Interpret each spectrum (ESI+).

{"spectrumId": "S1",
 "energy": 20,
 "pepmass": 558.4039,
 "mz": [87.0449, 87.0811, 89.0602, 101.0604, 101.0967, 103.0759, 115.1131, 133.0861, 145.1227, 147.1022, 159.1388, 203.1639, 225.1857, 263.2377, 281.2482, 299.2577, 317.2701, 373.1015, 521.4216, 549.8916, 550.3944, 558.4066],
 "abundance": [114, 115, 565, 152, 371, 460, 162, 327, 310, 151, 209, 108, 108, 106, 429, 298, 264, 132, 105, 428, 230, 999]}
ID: Likely multiply charged ion. This ion alone may not settle the call. Retention time: 110 s.

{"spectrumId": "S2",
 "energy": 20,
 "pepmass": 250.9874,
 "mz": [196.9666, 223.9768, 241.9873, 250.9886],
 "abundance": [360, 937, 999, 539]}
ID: Likely inorganic or metal-containing ion. Retention time: 57 s.

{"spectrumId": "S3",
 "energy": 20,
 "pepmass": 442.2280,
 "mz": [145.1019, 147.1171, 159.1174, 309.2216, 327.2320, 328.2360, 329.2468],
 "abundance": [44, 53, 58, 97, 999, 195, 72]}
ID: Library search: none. Formula: undetermined. Fragments with one fitting formula: 159.1174 C12H15+, 147.1171 C11H15+. Retention time: 83 s.

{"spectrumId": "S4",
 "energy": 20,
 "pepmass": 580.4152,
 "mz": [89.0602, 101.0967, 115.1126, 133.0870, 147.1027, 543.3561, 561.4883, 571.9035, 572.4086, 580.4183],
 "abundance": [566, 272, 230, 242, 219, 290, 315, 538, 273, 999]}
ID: Likely multiply charged ion. This ion alone may not settle the call. Retention time: 108 s.

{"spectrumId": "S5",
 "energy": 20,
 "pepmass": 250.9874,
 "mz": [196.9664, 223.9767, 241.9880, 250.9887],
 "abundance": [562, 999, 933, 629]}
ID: Likely inorganic or metal-containing ion. Retention time: 32 s.

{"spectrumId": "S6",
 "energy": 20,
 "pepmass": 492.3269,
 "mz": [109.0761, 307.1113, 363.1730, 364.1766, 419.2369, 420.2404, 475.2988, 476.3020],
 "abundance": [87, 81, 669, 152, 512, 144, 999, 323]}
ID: Main product ions: 475.2988 C28H44O4P+, 419.2369 C24H36O4P+, 363.1730 C20H28O4P+, 307.1113 C16H20O4P+. Likely bis(2,4-ditert-butylphenyl) hydrogen phosphate, CC(C)(C)c1ccc(OP(=O)(O)Oc2ccc(C(C)(C)C)cc2C(C)(C)C)c(C(C)(C)C)c1 (C28H43O4P, [M+NH4]+). Retention time: 68 s.
Possible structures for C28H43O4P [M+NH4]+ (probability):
  0.71 bis(2,4-ditert-butylphenyl) hydrogen phosphate, CC(C)(C)c1ccc(OP(=O)(O)Oc2ccc(C(C)(C)C)cc2C(C)(C)C)c(C(C)(C)C)c1
  0.29 other

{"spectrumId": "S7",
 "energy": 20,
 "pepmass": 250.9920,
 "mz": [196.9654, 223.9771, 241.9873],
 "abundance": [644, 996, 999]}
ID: Likely inorganic or metal-containing ion. A better scan would help confirm this. Retention time: 25 s.

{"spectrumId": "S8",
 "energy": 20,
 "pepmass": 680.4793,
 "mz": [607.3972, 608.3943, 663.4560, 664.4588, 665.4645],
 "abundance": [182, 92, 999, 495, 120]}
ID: Likely Tris(2,4-di-tert-butylphenyl)phosphate, CC(C)(C)c1ccc(OP(=O)(Oc2ccc(C(C)(C)C)cc2C(C)(C)C)Oc2ccc(C(C)(C)C)cc2C(C)(C)C)c(C(C)(C)C)c1 (C42H63O4P, [M+NH4]+). This ion alone may not settle the call. Retention time: 103 s.

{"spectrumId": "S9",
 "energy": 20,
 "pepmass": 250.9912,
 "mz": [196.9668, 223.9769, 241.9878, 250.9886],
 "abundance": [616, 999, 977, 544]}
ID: Likely inorganic or metal-containing ion. Retention time: 43 s.

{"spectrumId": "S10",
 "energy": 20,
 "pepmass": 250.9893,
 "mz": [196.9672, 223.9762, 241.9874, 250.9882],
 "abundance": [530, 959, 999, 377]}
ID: Likely inorganic or metal-containing ion. Retention time: 60 s.

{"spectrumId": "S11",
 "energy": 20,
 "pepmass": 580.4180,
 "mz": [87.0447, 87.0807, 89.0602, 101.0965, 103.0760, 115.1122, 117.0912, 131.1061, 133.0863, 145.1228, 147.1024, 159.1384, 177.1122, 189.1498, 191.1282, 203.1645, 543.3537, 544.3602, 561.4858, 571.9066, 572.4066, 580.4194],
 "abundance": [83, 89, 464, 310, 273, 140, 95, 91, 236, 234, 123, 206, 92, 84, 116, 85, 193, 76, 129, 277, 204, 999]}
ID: Likely multiply charged ion. This ion alone may not settle the call. Retention time: 110 s.

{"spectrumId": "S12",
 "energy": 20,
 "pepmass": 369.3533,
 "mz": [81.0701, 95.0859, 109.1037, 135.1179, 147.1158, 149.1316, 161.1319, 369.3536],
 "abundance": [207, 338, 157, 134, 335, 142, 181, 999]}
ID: Main product ions: 95.0859 C7H11+, 81.0701 C6H9+. [M+H-H2O]+ of C27H46O; a weak lead is Cholesterol, CC(C)CCCC(C)C1CCC2C3CC=C4CC(O)CCC4(C)C3CCC12C or something close to it. Retention time: 72 s.
Possible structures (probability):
  0.10 Cholesterol, CC(C)CCCC(C)C1CCC2C3CC=C4CC(O)CCC4(C)C3CCC12C as [M+H-H2O]+
  0.03 5beta-cholestane-3alpha,7alpha-diol, CC(C)CCCC(C)C1CCC2C3C(O)CC4CC(O)CCC4(C)C3CCC12C as [M+H-2H2O]+
  0.03 5-beta-cholestan-3-beta,6-beta-diol, CC(C)CCCC(C)C1CCC2C3CC(O)C4CC(O)CCC4(C)C3CCC12C as [M+H-2H2O]+
  0.84 other

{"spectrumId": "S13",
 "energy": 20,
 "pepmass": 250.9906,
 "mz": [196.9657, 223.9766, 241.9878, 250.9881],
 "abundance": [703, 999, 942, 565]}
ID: Likely inorganic or metal-containing ion. Retention time: 24 s.

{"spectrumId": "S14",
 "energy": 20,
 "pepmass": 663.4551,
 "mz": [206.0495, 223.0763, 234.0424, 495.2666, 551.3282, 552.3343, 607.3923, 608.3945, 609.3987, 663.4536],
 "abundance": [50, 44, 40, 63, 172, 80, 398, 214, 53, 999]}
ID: Main product ions: 607.3923 C38H56O4P+, 551.3282 C34H48O4P+, 495.2666 C30H40O4P+. Likely Tris(2,4-di-tert-butylphenyl)phosphate, CC(C)(C)c1ccc(OP(=O)(Oc2ccc(C(C)(C)C)cc2C(C)(C)C)Oc2ccc(C(C)(C)C)cc2C(C)(C)C)c(C(C)(C)C)c1 (C42H63O4P, [M+H]+). Retention time: 106 s.
Possible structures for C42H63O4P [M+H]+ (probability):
  0.87 Tris(2,4-di-tert-butylphenyl)phosphate, CC(C)(C)c1ccc(OP(=O)(Oc2ccc(C(C)(C)C)cc2C(C)(C)C)Oc2ccc(C(C)(C)C)cc2C(C)(C)C)c(C(C)(C)C)c1
  0.13 other

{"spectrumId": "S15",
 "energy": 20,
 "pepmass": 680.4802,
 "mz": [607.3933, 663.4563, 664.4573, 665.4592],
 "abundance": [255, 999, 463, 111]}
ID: [M+NH4]+ of C42H63O4P; a weak lead is Tris(2,4-di-tert-butylphenyl)phosphate, CC(C)(C)c1ccc(OP(=O)(Oc2ccc(C(C)(C)C)cc2C(C)(C)C)Oc2ccc(C(C)(C)C)cc2C(C)(C)C)c(C(C)(C)C)c1 or something close to it. This spectrum alone may not be enough to confirm it. Retention time: 17 s.
Possible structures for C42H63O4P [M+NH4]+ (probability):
  0.34 Tris(2,4-di-tert-butylphenyl)phosphate, CC(C)(C)c1ccc(OP(=O)(Oc2ccc(C(C)(C)C)cc2C(C)(C)C)Oc2ccc(C(C)(C)C)cc2C(C)(C)C)c(C(C)(C)C)c1
  0.66 other

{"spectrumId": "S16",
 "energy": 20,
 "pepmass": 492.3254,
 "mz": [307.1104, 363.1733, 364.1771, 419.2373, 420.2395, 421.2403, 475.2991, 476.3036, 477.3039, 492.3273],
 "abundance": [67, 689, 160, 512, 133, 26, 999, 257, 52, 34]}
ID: Main product ions: 475.2991 C28H44O4P+, 419.2373 C24H36O4P+, 363.1733 C20H28O4P+, 307.1104 C16H20O4P+. Likely bis(2,4-ditert-butylphenyl) hydrogen phosphate, CC(C)(C)c1ccc(OP(=O)(O)Oc2ccc(C(C)(C)C)cc2C(C)(C)C)c(C(C)(C)C)c1 (C28H43O4P, [M+NH4]+). Likely class: Organic phosphoric acids and derivatives. Retention time: 69 s.
Possible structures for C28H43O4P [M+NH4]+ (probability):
  0.71 bis(2,4-ditert-butylphenyl) hydrogen phosphate, CC(C)(C)c1ccc(OP(=O)(O)Oc2ccc(C(C)(C)C)cc2C(C)(C)C)c(C(C)(C)C)c1
  0.29 other

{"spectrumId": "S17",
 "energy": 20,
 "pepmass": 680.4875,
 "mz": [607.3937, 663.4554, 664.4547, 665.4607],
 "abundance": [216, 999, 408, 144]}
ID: Fragment formulas: 664.4547 C41H63NO4P+, 663.4554 C42H64O4P+, 607.3937 C38H56O4P+. Tentative composition C42H67NO4P+. Retention time: 32 s.

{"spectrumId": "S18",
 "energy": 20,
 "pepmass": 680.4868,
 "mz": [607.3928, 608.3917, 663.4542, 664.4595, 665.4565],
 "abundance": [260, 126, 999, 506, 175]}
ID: [M+NH4]+ of C42H63O4P; a weak lead is Tris(2,4-di-tert-butylphenyl)phosphate, CC(C)(C)c1ccc(OP(=O)(Oc2ccc(C(C)(C)C)cc2C(C)(C)C)Oc2ccc(C(C)(C)C)cc2C(C)(C)C)c(C(C)(C)C)c1 or something close to it. Retention time: 65 s.
Possible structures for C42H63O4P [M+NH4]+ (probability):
  0.33 Tris(2,4-di-tert-butylphenyl)phosphate, CC(C)(C)c1ccc(OP(=O)(Oc2ccc(C(C)(C)C)cc2C(C)(C)C)Oc2ccc(C(C)(C)C)cc2C(C)(C)C)c(C(C)(C)C)c1
  0.67 other

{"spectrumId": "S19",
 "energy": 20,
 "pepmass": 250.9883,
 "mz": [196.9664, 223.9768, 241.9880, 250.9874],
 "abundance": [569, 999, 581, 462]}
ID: Likely inorganic or metal-containing ion. Retention time: 17 s.

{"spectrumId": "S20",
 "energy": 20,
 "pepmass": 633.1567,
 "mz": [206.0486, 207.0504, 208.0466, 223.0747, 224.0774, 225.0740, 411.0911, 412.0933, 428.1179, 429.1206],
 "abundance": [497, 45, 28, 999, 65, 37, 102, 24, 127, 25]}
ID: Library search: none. Ranked ion formulas (unconfirmed): C28H29N2O15+ (100% of fragment height). Retention time: 105 s.

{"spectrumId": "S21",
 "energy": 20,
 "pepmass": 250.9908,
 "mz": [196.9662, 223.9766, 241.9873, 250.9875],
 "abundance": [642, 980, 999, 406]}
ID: Likely inorganic or metal-containing ion. Retention time: 42 s.

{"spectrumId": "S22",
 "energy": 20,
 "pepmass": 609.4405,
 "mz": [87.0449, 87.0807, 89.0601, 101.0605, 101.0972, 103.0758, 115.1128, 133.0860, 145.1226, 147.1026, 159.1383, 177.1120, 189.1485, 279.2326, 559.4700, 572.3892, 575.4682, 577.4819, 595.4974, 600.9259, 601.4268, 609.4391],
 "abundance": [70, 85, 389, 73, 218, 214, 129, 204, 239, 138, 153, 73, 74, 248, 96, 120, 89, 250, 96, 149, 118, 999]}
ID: Likely multiply charged ion. This ion alone may not settle the call. Retention time: 110 s.

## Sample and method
Source: Homo sapiens
MS platform: Bruker Impact II QqTOF
This injection: method: HILIC; SeQuant ZIC-pHILIC Column; Bruker Impact II QqTOF; clinical group: decompensated NAFLD-related cirrhosis; material: serum; chromatography: HILIC; SeQuant ZIC-pHILIC Column
Project: Cirrhosis-related metabolomics study
Accession: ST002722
